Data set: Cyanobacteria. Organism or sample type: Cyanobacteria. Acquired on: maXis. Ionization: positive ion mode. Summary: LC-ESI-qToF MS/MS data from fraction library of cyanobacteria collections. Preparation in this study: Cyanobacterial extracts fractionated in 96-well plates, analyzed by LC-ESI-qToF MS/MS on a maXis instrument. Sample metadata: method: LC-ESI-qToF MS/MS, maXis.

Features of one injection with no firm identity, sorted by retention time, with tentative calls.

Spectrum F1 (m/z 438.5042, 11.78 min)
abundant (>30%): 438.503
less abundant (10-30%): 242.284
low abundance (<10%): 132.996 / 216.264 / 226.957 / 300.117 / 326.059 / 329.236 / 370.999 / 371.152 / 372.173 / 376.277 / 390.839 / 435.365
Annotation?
Ion formula probably C30H64N+. This scan alone may not settle the call.

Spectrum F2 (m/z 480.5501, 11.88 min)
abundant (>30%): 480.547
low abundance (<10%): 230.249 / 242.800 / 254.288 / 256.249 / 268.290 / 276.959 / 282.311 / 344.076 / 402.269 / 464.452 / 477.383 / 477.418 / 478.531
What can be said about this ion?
Ion formula probably C33H70N+. This scan alone may not settle the call.

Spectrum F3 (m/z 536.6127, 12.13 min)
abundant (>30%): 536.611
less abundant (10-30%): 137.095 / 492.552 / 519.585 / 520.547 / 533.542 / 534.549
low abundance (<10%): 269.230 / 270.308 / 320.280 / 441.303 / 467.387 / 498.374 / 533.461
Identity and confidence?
Ion formula probably C37H78N+.
